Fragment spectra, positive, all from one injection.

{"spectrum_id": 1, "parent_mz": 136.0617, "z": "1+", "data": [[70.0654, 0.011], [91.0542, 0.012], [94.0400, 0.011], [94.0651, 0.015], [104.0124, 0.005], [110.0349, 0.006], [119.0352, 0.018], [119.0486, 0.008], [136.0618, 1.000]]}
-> Tentative composition C5H6N5+. This spectrum alone may not be enough to confirm it. Observed at 0.3 min.

{"spectrum_id": 2, "parent_mz": 188.1757, "z": "1+", "data": [[70.0654, 0.154, "C4H8N+"], [72.0810, 1.000, "C4H10N+"], [84.0445, 0.077, "C4H6NO+"], [84.0809, 0.444, "C5H10N+"], [86.0965, 0.151, "C5H12N+"], [100.0757, 0.459, "C5H10NO+"], [114.0914, 0.067, "C6H12NO+"], [116.0706, 0.141], [117.1022, 0.066, "C5H13N2O+"], [118.0862, 0.055], [126.0913, 0.160], [128.0706, 0.062], [129.1022, 0.261, "C6H13N2O+"], [130.0499, 0.048], [130.0863, 0.198], [142.0863, 0.059], [147.0309, 0.106], [147.1127, 0.090], [156.0361, 0.554], [165.0415, 0.220], [171.1492, 0.232, "C9H19N2O+"], [175.1189, 0.042], [188.1756, 0.213, "C9H22N3O+ (precursor)"]]}
-> [M+H]+ of C9H21N3O; best candidate, uncertain: N1-Acetylspermidine, CC(=O)NCCCNCCCCN. Class: Carboximidic acids and derivatives. Observed at 0.3 min.
Possible structures for C9H21N3O [M+H]+ (probability): 0.57 N1-Acetylspermidine, CC(=O)NCCCNCCCCN | 0.05 N8-Acetylspermidine, CC(=O)NCCCCNCCCN | 0.38 none of these

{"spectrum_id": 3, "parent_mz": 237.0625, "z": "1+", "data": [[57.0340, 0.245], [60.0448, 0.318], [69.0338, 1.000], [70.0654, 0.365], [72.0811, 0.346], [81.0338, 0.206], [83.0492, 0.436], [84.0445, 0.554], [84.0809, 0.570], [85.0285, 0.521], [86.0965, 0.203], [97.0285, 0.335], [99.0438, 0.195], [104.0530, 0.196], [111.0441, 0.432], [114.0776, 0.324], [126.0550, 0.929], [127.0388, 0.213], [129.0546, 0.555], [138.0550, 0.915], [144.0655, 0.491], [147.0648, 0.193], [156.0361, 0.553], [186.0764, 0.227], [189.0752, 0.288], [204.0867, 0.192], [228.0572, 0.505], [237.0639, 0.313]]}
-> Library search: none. Formula: undetermined. Small ions: 144.0655 C6H10NO3+, 138.0550 C7H8NO2+, 129.0546 C6H9O3+, 127.0388 C6H7O3+, 126.0550 C6H8NO2+, 111.0441 C6H7O2+, 97.0285 C5H5O2+, 86.0965 C5H12N+, 85.0285 C4H5O2+, 84.0809 C5H10N+, 84.0445 C4H6NO+, 83.0492 C5H7O+, 81.0338 C5H5O+, 72.0811 C4H10N+, 70.0654 C4H8N+, 69.0338 C4H5O+, 60.0448 C2H6NO+, 57.0340 C3H5O+. Often a marker: 86.0965 (leucine or isoleucine immonium), 84.0809 (lysine or pipecolate immonium), 84.0445 (glutamate or glutamine fragment); isomers are possible. Observed at 0.3 min.

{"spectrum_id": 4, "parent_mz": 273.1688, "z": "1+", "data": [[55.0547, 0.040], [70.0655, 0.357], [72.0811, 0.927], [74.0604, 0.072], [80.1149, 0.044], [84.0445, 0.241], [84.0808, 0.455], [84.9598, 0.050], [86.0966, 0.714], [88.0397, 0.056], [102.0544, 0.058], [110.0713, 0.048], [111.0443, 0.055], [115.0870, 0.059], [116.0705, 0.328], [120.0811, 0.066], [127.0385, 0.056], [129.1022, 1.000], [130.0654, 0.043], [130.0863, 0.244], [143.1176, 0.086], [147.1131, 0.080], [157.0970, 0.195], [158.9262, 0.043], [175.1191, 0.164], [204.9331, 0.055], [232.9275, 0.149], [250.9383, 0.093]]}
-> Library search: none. Formula: undetermined. Small ions: 129.1022 C6H13N2O+, 120.0811 C8H10N+, 115.0870 C5H11N2O+, 111.0443 C6H7O2+, 86.0966 C5H12N+, 84.0808 C5H10N+, 84.0445 C4H6NO+, 74.0604 C3H8NO+, 72.0811 C4H10N+, 70.0655 C4H8N+. Often a marker: 86.0966 (leucine or isoleucine immonium), 84.0808 (lysine or pipecolate immonium), 84.0445 (glutamate or glutamine fragment); isomers are possible. Observed at 0.7 min.

{"spectrum_id": 5, "parent_mz": 302.2431, "z": "1+", "data": [[70.0654, 0.071, "C4H8N+"], [72.0810, 0.540, "C4H10N+"], [84.0809, 0.060, "C5H10N+"], [86.0965, 1.000, "C5H12N+"], [98.0964, 0.171, "C6H12N+"], [116.1070, 0.745, "C6H14NO+"], [129.1021, 0.041, "C6H13N2O+"], [133.1336, 0.642, "C6H17N2O+"], [142.1226, 0.286, "C8H16NO+"], [160.1334, 0.143, "C8H18NO2+"], [189.1233, 0.045, "C8H17N2O3+"], [199.1806, 0.244, "C11H23N2O+"], [302.2430, 0.492, "C15H32N3O3+ (precursor)"]]}
-> Likely formula C15H31N3O3 ([M+H]+, ion C15H32N3O3+). Observed at 1.1 min.

{"spectrum_id": 6, "parent_mz": 366.2035, "z": "1+", "data": [[70.0654, 0.197, "C4H8N+"], [72.0810, 0.153, "C4H10N+"], [84.0808, 0.096, "C5H10N+"], [86.0965, 1.000, "C5H12N+"], [120.0440, 0.044, "C7H6NO+"], [120.0807, 0.040, "C8H10N+"], [129.1020, 0.050, "C6H13N2O+"], [136.0759, 0.088, "C8H10NO+"], [157.1337, 0.708, "C8H17N2O+"], [182.0812, 0.147, "C9H12NO3+"], [185.1285, 0.257, "C9H17N2O2+"]]}
-> Tentatively Ala-Ile-Tyr, CCC(C)C(NC(=O)C(C)N)C(=O)NC(Cc1ccc(O)cc1)C(=O)O or a related isomer (C18H27N3O5, [M+H]+). Class: Polypeptides. Observed at 2.1 min.
Possible structures for C18H27N3O5 [M+H]+ (probability): 0.17 Ile-Ala-Tyr, CCC(C)C(N)C(=O)NC(C)C(=O)NC(Cc1ccc(O)cc1)C(=O)O | 0.10 Ala-Ile-Tyr, CCC(C)C(NC(=O)C(C)N)C(=O)NC(Cc1ccc(O)cc1)C(=O)O | 0.06 Leu-Ala-Tyr, CC(C)CC(N)C(=O)NC(C)C(=O)NC(Cc1ccc(O)cc1)C(=O)O | 0.67 none of these

{"spectrum_id": 7, "parent_mz": 377.1846, "z": "1+", "data": [[56.0500, 0.213, "C3H6N+"], [61.0112, 0.058, "C2H5S+"], [70.0654, 1.000, "C4H8N+"], [72.0810, 0.426, "C4H10N+"], [84.0808, 0.412, "C5H10N+"], [86.0965, 0.778, "C5H12N+"], [87.0554, 0.118, "C3H7N2O+"], [88.0394, 0.062, "C3H6NO2+"], [104.0528, 0.942, "C4H10NS+"], [110.0714, 0.245, "C5H8N3+"], [115.9527, 0.068], [116.0708, 0.094, "C5H10NO2+"], [120.0808, 0.303, "C8H10N+"], [129.1020, 0.316, "C6H13N2O+"], [132.1024, 0.057, "C6H14NO2+"], [136.0758, 0.130, "C8H10NO+"], [143.1171, 0.060, "C7H15N2O+"], [164.1076, 0.066, "C10H14NO+"], [170.0920, 0.133, "C7H12N3O2+"], [185.0921, 0.505, "C8H13N2O3+"], [213.0870, 0.083, "C9H13N2O4+"], [218.1384, 0.220, "C10H20NO4+"], [263.1390, 0.374, "C14H19N2O3+"], [271.2445, 0.052], [301.1163, 0.061], [323.1968, 0.114], [377.1873, 0.069, "C15H29N4O5S+ (precursor)"]]}
-> Likely formula C15H28N4O5S ([M+H]+, ion C15H29N4O5S+). Observed at 2.3 min.

{"spectrum_id": 8, "parent_mz": 700.3514, "z": "1+", "data": [[70.0654, 0.380, "C4H8N+"], [72.0810, 0.098, "C4H10N+"], [86.0965, 0.349, "C5H12N+"], [102.0552, 0.050, "C4H8NO2+"], [133.0606, 0.063, "C4H9N2O3+"], [213.0868, 0.157, "C9H13N2O4+"], [230.1135, 1.000, "C9H16N3O4+"], [231.0977, 0.176, "C9H15N2O5+"], [241.0818, 0.101, "C10H13N2O5+"], [259.0924, 0.365, "C10H15N2O6+"], [326.1694, 0.045], [329.1820, 0.046], [354.1666, 0.085], [372.1770, 0.229], [471.2432, 0.052]]}
-> Tentatively CCC(C)C(NC(=O)C(CCC(=O)O)NC(=O)C(N)CCC(=O)O)C(=O)NC(C(=O)N1CCCC1C(=O)NC(CC(N)=O)C(=O)O)C(C)C or a related isomer (C30H49N7O12, [M+H]+). Class: Carboxylic acids and derivatives. Observed at 2.3 min.
Possible structures for C30H49N7O12 [M+H]+ (probability): 0.53 CCC(C)C(NC(=O)C(CCC(=O)O)NC(=O)C(N)CCC(=O)O)C(=O)NC(C(=O)N1CCCC1C(=O)NC(CC(N)=O)C(=O)O)C(C)C | 0.47 none of these

{"spectrum_id": 9, "parent_mz": 419.2513, "z": "1+", "data": [[56.0499, 0.073, "C3H6N+"], [60.0448, 0.091, "C2H6NO+"], [70.0653, 0.502, "C4H8N+"], [72.0811, 0.613, "C4H10N+"], [74.0605, 0.442, "C3H8NO+"], [84.0445, 0.108, "C4H6NO+"], [84.0808, 0.421, "C5H10N+"], [86.0965, 1.000, "C5H12N+"], [110.0713, 0.112, "C5H8N3+"], [129.1021, 0.261, "C6H13N2O+"], [130.0865, 0.088, "C6H12NO2+"], [132.1023, 0.228, "C6H14NO2+"], [136.0756, 0.121, "C8H10NO+"], [159.1129, 0.628, "C7H15N2O2+"], [169.1339, 0.083, "C9H17N2O+"], [173.1292, 0.478, "C8H17N2O2+"], [173.1416, 0.067], [185.1647, 0.104, "C10H21N2O+"], [187.1078, 0.368, "C8H15N2O3+"], [201.1245, 0.134], [206.9055, 0.069], [219.1334, 0.262, "C9H19N2O4+"], [233.1488, 0.519, "C10H21N2O4+"], [258.1850, 0.126, "C17H24NO+"], [276.1958, 0.097, "C17H26NO2+"], [321.2161, 0.133], [339.2270, 0.792], [355.0092, 0.067]]}
-> Tentative composition C18H35N4O7+. This scan alone may not settle the call. Observed at 2.4 min.

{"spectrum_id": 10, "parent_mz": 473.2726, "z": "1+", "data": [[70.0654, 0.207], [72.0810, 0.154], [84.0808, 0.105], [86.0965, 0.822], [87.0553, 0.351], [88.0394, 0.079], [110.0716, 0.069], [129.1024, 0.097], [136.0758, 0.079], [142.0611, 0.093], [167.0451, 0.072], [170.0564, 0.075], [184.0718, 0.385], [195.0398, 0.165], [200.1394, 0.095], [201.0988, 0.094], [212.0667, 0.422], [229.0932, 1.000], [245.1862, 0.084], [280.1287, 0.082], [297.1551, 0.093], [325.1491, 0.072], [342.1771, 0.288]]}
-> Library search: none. Formula: undetermined. Small ions: 142.0611 C5H8N3O2+, 136.0758 C8H10NO+, 129.1024 C6H13N2O+, 88.0394 C3H6NO2+, 87.0553 C3H7N2O+, 86.0965 C5H12N+, 84.0808 C5H10N+, 72.0810 C4H10N+, 70.0654 C4H8N+. Often a marker: 70.0654 (proline immonium); isomers are possible. Observed at 2.5 min.

{"spectrum_id": 11, "parent_mz": 392.1851, "z": "1+", "data": [[56.0500, 0.098, "C3H6N+"], [57.0703, 0.147, "C4H9+"], [70.0654, 0.558, "C4H8N+"], [71.0859, 0.113, "C5H11+"], [72.0809, 0.202, "C4H10N+"], [74.0602, 0.147, "C3H8NO+"], [84.0444, 0.063, "C4H6NO+"], [84.0807, 0.189, "C5H10N+"], [86.0965, 0.548, "C5H12N+"], [104.0528, 0.312, "C4H10NS+"], [110.0712, 0.051, "C5H8N3+"], [116.0704, 0.062, "C5H10NO2+"], [120.0808, 0.109, "C8H10N+"], [129.1023, 0.150, "C6H13N2O+"], [136.0758, 0.215, "C8H10NO+"], [147.1127, 0.053, "C6H15N2O2+"], [149.0234, 1.000, "C8H5O3+"], [150.0270, 0.160], [167.0340, 0.176, "C8H7O4+"], [188.0736, 0.184, "C8H14NO2S+"], [192.1016, 0.053, "C11H14NO2+"], [229.1549, 0.230, "C11H21N2O3+"], [233.0957, 0.241, "C9H17N2O3S+"], [233.1297, 0.129], [243.1342, 0.106, "C11H19N2O4+"], [255.1097, 0.146, "C12H17NO5+•"], [256.1171, 0.107, "C12H18NO5+"], [261.0905, 0.149, "C10H17N2O4S+"]]}
-> Likely formula C16H29N3O6S ([M+H]+, ion C16H30N3O6S+). Observed at 2.6 min.

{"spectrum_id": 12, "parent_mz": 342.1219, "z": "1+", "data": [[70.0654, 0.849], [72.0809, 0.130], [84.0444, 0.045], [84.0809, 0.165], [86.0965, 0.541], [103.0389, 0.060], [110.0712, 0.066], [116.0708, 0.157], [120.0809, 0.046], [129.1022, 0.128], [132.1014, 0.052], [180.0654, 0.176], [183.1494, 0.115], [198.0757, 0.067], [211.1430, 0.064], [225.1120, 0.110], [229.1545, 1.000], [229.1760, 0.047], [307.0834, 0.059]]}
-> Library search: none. Formula: undetermined. Small ions: 129.1022 C6H13N2O+, 116.0708 C5H10NO2+, 110.0712 C5H8N3+, 103.0389 C4H7O3+, 86.0965 C5H12N+, 84.0809 C5H10N+, 72.0809 C4H10N+, 70.0654 C4H8N+. Often a marker: 86.0965 (leucine or isoleucine immonium), 84.0809 (lysine or pipecolate immonium), 70.0654 (proline immonium); isomers are possible. Observed at 2.6 min.

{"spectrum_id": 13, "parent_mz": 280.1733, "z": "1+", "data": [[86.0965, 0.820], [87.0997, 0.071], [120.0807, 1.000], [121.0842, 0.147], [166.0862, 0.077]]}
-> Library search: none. Formula: undetermined. Small ions: 120.0807 C8H10N+, 86.0965 C5H12N+. Often a marker: 120.0807 (phenylalanine immonium), 86.0965 (leucine or isoleucine immonium); isomers are possible. Observed at 2.6 min.

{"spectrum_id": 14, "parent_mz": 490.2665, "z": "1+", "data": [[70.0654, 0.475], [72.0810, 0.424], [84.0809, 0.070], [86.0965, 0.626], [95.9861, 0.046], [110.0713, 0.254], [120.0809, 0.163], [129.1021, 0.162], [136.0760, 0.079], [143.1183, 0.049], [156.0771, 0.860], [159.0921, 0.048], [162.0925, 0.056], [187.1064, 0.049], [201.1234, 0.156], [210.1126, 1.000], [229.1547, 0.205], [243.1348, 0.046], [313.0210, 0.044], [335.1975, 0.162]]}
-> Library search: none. Formula: undetermined. Small ions: 136.0760 C8H10NO+, 129.1021 C6H13N2O+, 120.0809 C8H10N+, 110.0713 C5H8N3+, 86.0965 C5H12N+, 84.0809 C5H10N+, 72.0810 C4H10N+, 70.0654 C4H8N+. Often a marker: 120.0809 (phenylalanine immonium), 110.0713 (histidine immonium), 86.0965 (leucine or isoleucine immonium); isomers are possible. Observed at 2.8 min.

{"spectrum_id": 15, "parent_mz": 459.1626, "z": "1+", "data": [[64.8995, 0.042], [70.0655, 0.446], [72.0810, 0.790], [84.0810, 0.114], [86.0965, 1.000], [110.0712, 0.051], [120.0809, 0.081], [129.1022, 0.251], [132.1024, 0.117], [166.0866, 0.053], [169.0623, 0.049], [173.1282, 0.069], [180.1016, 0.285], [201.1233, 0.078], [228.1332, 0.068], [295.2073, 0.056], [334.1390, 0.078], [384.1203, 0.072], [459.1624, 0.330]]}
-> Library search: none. Formula: undetermined. Small ions: 166.0866 C9H12NO2+, 132.1024 C6H14NO2+, 129.1022 C6H13N2O+, 120.0809 C8H10N+, 110.0712 C5H8N3+, 86.0965 C5H12N+, 84.0810 C5H10N+, 72.0810 C4H10N+, 70.0655 C4H8N+. Often a marker: 86.0965 (leucine or isoleucine immonium), 70.0655 (proline immonium); isomers are possible. Observed at 3.1 min.

{"spectrum_id": 16, "parent_mz": 400.1394, "z": "1+", "data": [[55.0548, 0.047, "C4H7+"], [70.0654, 0.257, "C4H8N+"], [71.0859, 0.052, "C5H11+"], [72.0810, 0.173, "C4H10N+"], [84.0809, 0.082, "C5H10N+"], [86.0965, 0.261, "C5H12N+"], [101.0596, 0.060, "C5H9O2+"], [107.0491, 0.047, "C7H7O+"], [110.0713, 0.043], [116.0706, 0.219, "C5H10NO2+"], [120.0809, 0.058, "C8H10N+"], [126.1280, 0.063], [129.1022, 0.049], [147.0648, 0.046, "C6H11O4+"], [165.0183, 0.406, "C8H5O4+"], [183.0288, 0.408, "C8H7O5+"], [285.0756, 1.000, "C16H13O5+"], [286.0800, 0.068]]}
-> Likely formula C21H21NO7 ([M+H]+, ion C21H22NO7+). Observed at 3.2 min.

{"spectrum_id": 17, "parent_mz": 422.2902, "z": "1+", "data": [[70.0654, 0.035, "C4H8N+"], [72.0813, 0.025, "C4H10N+"], [81.0700, 0.019, "C6H9+"], [84.0810, 0.023, "C5H10N+"], [86.0965, 0.033, "C5H12N+"], [223.1486, 0.022, "C17H19+"], [279.0817, 0.018], [333.2218, 0.032, "C24H29O+"], [341.2489, 0.029, "C23H33O2+"], [351.2327, 0.052, "C24H31O2+"], [358.2750, 0.019, "C23H36NO2+"], [368.2591, 0.056, "C24H34NO2+"], [369.2424, 0.045, "C24H33O3+"], [386.2705, 0.091, "C24H36NO3+"], [404.2800, 0.439, "C24H38NO4+"], [405.2818, 0.050], [422.2908, 1.000, "C24H40NO5+ (precursor)"]]}
-> Tentative composition C24H40NO5+. This scan alone may not settle the call. Observed at 3.2 min.

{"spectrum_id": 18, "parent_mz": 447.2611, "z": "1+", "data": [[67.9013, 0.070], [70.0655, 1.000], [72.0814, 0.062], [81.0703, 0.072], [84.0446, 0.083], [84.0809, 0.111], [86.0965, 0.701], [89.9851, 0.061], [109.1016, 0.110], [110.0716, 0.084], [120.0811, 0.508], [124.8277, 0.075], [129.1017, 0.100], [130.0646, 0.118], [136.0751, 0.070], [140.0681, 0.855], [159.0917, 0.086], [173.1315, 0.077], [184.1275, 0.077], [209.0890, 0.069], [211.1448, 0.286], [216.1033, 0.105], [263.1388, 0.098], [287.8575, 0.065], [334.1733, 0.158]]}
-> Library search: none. Formula: undetermined. Small ions: 159.0917 C10H11N2+, 130.0646 C9H8N+, 120.0811 C8H10N+, 109.1016 C8H13+, 86.0965 C5H12N+, 84.0809 C5H10N+, 84.0446 C4H6NO+, 81.0703 C6H9+, 72.0814 C4H10N+, 70.0655 C4H8N+. Often a marker: 120.0811 (phenylalanine immonium), 86.0965 (leucine or isoleucine immonium), 70.0655 (proline immonium); isomers are possible. Observed at 3.3 min.

{"spectrum_id": 19, "parent_mz": 397.2119, "z": "1+", "data": [[55.0548, 0.065, "C4H7+"], [70.0658, 0.063, "C4H8N+"], [72.0811, 0.091, "C4H10N+"], [83.0857, 0.074, "C6H11+"], [84.0808, 0.052, "C5H10N+"], [86.0965, 0.179, "C5H12N+"], [94.9361, 0.044], [120.0806, 0.063, "C8H10N+"], [126.0913, 0.224, "C7H12NO+"], [133.1014, 0.042, "C10H13+"], [167.0712, 0.051, "C9H11O3+"], [174.8612, 0.046], [180.1023, 0.042, "C10H14NO2+"], [196.0970, 0.053, "C10H14NO3+"], [272.1278, 1.000, "C16H18NO3+"]]}
-> Tentative composition C23H29N2O4+. Observed at 3.4 min.

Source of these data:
Organism or sample type: Rattus norvegicus
Acquired on: maXis
Material: feces
Method: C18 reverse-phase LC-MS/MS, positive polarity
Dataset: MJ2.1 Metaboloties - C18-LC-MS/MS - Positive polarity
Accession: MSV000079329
